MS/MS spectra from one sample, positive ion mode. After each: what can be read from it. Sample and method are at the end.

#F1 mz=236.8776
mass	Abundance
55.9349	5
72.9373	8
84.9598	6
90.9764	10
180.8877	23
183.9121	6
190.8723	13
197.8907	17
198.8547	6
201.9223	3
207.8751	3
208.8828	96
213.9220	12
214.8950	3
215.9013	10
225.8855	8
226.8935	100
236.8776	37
Likely inorganic or metal-containing ion. Retention 12.1 min.

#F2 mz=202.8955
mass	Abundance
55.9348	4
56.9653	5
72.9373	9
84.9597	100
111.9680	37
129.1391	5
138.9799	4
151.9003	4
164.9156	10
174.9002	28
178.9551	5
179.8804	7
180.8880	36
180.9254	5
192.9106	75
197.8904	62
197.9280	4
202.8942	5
Likely inorganic or metal-containing ion. Retention 12.1 min.

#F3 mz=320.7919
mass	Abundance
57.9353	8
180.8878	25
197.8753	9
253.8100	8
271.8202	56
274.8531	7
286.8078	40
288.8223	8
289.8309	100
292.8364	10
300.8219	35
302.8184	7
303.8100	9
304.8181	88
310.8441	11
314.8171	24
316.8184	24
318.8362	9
Likely inorganic or metal-containing ion. Retention 12.1 min.

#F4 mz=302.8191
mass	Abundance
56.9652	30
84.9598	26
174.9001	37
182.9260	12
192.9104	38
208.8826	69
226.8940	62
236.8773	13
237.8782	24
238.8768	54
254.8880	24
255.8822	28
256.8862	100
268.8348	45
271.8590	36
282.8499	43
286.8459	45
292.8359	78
Likely inorganic or metal-containing ion. Retention 12.1 min.

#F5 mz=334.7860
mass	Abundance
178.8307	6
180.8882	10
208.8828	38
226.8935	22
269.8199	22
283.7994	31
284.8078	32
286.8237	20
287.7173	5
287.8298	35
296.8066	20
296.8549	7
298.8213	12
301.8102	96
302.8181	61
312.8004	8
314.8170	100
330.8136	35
Likely inorganic or metal-containing ion. Retention 12.1 min.

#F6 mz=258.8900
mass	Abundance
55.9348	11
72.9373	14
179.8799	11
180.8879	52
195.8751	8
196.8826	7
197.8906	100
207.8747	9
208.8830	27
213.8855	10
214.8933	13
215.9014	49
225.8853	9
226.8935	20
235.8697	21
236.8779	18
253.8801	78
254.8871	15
Likely inorganic or metal-containing ion. Retention 12.1 min.

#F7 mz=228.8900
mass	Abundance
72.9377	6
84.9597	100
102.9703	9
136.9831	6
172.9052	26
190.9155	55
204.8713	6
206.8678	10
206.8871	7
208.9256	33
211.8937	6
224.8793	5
Likely inorganic or metal-containing ion. Retention 12.2 min.

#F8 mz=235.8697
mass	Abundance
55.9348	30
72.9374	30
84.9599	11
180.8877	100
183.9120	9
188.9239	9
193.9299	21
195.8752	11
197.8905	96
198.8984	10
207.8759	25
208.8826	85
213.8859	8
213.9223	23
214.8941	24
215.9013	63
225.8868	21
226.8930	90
Likely inorganic or metal-containing ion. Retention 12.2 min.

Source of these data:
Organism or sample type: Mus musculus
Instrument: Q Exactive
Study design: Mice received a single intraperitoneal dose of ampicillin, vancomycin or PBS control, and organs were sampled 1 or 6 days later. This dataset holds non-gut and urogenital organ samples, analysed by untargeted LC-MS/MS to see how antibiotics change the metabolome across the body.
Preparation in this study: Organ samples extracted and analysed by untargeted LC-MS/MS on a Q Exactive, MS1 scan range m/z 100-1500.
Sample: material: brain; sex: female
Project: ABX 3D Mouse Plates 22-28
